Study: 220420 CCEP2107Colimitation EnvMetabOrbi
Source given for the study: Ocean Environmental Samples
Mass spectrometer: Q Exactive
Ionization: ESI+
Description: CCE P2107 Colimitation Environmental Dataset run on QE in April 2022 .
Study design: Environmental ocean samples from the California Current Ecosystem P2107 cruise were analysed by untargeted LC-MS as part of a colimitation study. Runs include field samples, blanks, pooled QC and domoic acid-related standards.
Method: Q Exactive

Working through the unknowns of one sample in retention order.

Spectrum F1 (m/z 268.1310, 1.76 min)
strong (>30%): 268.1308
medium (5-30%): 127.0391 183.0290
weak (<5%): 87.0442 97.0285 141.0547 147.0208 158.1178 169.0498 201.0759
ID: Small ions: 169.0498 C8H9O4+, 158.1178 C8H16NO2+, 141.0547 C7H9O3+, 127.0391 C6H7O3+, 97.0285 C5H5O2+, 87.0442 C4H7O2+. Formula candidates: C10H23NO5P+ (84% of fragment height); C12H23KNO3+ (88% of fragment height).

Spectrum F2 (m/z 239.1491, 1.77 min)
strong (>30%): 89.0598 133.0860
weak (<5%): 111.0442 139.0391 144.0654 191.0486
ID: Likely pentaethylene glycol, OCCOCCOCCOCCOCCO (C10H22O6, [M+H]+). Likely class: Organooxygen compounds. Confidence 0.83.
Peaks: 133.0860 = C6H13O3+ (piece *CCOCCOCCO) | 111.0442 = C6H7O2+ | 89.0598 = C4H9O2+ (piece *CCOCCO)
Possible structures for C10H22O6 [M+H]+ (probability): pentaethylene glycol, OCCOCCOCCOCCOCCO, p=0.83 | something else, p=0.17

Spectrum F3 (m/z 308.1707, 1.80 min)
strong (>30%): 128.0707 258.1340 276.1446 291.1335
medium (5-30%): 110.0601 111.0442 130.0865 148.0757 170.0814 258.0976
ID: Neutral losses: CH4O to 276.1446. Small ions: 130.0865 C6H12NO2+, 128.0707 C6H10NO2+.

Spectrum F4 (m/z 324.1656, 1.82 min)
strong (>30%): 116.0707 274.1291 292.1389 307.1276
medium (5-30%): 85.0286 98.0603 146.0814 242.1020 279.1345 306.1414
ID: Best ion formula, uncertain: C13H26NO8+. Confidence 0.67.
Peaks: 292.1389 = C12H22NO7+ loss of CH4O | 274.1291 = C12H20NO6+ loss of CH6O2 | 242.1020 = C11H16NO5+ loss of C2H10O3 | 146.0814 = C6H12NO3+ | 116.0707 = C5H10NO2+ | 98.0603 = C5H8NO+ | 85.0286 = C4H5O2+

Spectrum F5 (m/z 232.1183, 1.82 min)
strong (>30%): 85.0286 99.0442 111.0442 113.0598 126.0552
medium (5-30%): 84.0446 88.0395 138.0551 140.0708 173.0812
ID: Ion formula C10H18NO5+; adduct and structure open. This scan alone may not settle the call. Confidence 0.98.
Peaks: 173.0812 = C8H13O4+ loss of C2H5NO | 140.0708 = C7H10NO2+ loss of C3H8O3 | 138.0551 = C7H8NO2+ loss of C3H10O3 | 126.0552 = C6H8NO2+ | 113.0598 = C6H9O2+ | 111.0442 = C6H7O2+ | 99.0442 = C5H7O2+ | 88.0395 = C3H6NO2+ | 85.0286 = C4H5O2+ | 84.0446 = C4H6NO+

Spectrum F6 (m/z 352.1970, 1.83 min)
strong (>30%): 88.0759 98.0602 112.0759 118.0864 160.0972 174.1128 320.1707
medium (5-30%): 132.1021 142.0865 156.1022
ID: Neutral losses: CH4O to 320.1707. Formula candidates: C15H30NO8+ (97% of fragment height). If C15H30NO8+: main product ions: 320.1707 C14H26NO7+, 174.1128 C8H16NO3+, 160.0972 C7H14NO3+, 156.1022 C8H14NO2+.

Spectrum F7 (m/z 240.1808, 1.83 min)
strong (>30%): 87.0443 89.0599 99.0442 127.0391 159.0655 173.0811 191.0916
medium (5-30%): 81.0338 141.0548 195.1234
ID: Ion formula C10H26NO5+; adduct and structure open. This scan alone may not settle the call.

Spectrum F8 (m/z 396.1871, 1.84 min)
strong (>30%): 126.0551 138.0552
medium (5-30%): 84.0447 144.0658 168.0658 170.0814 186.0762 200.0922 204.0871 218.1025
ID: [M+H]+ of C16H29NO10; a weak lead is COC1OC(C)C(OC2OC(CO)C(O)C(OC)C2NC(C)=O)C(O)C1O or something close to it. Likely class: Organooxygen compounds. Confidence 0.51.
Peaks: 218.1025 = C9H16NO5+ | 204.0871 = C8H14NO5+ | 200.0922 = C9H14NO4+ | 186.0762 = C8H12NO4+ | 170.0814 = C8H12NO3+ | 168.0658 = C8H10NO3+ | 144.0658 = C6H10NO3+ | 138.0552 = C7H8NO2+ | 126.0551 = C6H8NO2+ | 84.0447 = C4H6NO+
